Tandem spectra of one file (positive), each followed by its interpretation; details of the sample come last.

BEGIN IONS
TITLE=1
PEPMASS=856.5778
184.072 8
651.531 17
673.512 124
761.502 35
773.542 24 C44H79NaO7P+ (C4H5NO lost)
791.556 26
796.552 9
797.508 153 C45H75NaO8P+ (C3H9N lost)
797.620 7
856.582 999 precursor
END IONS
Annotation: Likely formula C48H84NO8P ([M+Na]+, ion C48H84NNaO8P+). (p = 0.85). Retention time: 8.5 min.

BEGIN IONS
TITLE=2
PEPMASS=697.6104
59.063 165
88.114 7
161.133 6
312.301 8
512.251 16
577.519 11
580.539 38
582.540 111 C40H70O2+•
582.567 64
697.604 999 precursor
END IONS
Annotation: Best ion formula, uncertain: C41H81N2O6+. This ion alone may not settle the call. (p = 0.85). Retention time: 8.7 min.

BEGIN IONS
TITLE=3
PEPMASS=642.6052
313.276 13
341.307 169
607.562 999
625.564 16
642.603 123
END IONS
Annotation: Composition C39H80NO5+; not identified further. This scan alone may not settle the call. Retention time: 8.9 min.

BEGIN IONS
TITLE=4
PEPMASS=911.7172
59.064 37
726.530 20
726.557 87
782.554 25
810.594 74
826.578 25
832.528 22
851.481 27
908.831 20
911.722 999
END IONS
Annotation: Best ion formula, uncertain: C52H100N2O8P+. This ion alone may not settle the call. Retention time: 9.0 min.

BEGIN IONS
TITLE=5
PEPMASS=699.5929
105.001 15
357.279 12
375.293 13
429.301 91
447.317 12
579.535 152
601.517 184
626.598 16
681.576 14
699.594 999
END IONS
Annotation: Likely inorganic or metal-containing ion. (p = 0.80). Retention time: 9.0 min.

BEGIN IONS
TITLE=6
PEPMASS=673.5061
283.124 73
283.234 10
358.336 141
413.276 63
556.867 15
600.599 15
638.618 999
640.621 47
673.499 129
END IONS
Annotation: Likely inorganic or metal-containing ion. (p = 0.80). Retention time: 9.3 min.

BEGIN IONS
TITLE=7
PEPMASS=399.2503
88.113 51
197.080 383 C10H13O4+
237.109 59
299.163 85 C12H28O6P+ (C6H12O lost)
338.970 97
349.215 75 C17H34O5P+ (CH6O2 lost)
353.245 91 C17H38O5P+ (CH2O2 lost)
367.224 128 C17H36O6P+ (CH4O lost)
381.244 175
399.251 999 precursor
END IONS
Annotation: Best ion formula, uncertain: C18H40O7P+. This spectrum alone may not be enough to confirm it. (p = 0.65). Retention time: 9.5 min.
Possible structures for C18H39O7P [M+H]+ (probability): 0.52 Tri(butoxyethyl)phosphate, CCCCOCCOP(=O)(OCCOCCCC)OCCOCCCC; 0.48 something else

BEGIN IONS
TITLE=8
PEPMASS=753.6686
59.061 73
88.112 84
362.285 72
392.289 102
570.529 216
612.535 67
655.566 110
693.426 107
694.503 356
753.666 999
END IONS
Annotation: Best ion formula, uncertain: C45H89N2O6+. This ion alone may not settle the call. Retention time: 9.5 min.

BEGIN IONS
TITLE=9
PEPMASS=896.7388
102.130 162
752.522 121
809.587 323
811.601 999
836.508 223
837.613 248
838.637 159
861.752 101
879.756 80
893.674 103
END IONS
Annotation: No formula scored well. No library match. Retention time: 9.5 min.

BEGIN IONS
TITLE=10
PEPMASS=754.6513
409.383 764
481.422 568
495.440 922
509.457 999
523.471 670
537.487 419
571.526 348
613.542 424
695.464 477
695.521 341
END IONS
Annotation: No formula scored well. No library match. Retention time: 9.7 min.

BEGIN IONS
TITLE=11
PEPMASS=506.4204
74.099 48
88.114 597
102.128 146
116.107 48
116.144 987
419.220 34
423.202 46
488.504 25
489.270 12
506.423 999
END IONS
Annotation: By mass alone: 116.144 C7H18N+, 102.128 C6H16N+. No formula scored well. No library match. Retention time: 9.8 min.

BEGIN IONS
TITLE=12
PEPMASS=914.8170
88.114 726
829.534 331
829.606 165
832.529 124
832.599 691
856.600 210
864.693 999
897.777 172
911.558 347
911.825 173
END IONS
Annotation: Best ion formula, uncertain: C58H108NO6+. Retention time: 10.0 min.

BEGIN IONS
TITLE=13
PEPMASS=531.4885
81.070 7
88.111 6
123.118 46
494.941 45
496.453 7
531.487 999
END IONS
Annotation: Mass differences fit H2O + NH3 to 496.453. By mass alone: 123.118 C9H15+, 88.111 C5H14N+, 81.070 C6H9+. No formula scored well. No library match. Retention time: 10.1 min.

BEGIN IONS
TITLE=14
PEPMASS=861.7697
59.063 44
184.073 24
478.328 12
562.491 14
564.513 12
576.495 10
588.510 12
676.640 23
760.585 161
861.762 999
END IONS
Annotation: Best ion formula, uncertain: C53H101N2O6+. This ion alone may not settle the call. Retention time: 10.1 min.

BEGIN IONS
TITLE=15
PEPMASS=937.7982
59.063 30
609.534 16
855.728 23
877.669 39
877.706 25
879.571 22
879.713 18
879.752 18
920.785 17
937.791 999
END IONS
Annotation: Composition C59H105N2O6+; not identified further. This ion alone may not settle the call. Retention time: 10.3 min.

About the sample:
Organism: Mus musculus
Material: retina
Health: control
Enos background: +/+
Genotype: db/m
Project: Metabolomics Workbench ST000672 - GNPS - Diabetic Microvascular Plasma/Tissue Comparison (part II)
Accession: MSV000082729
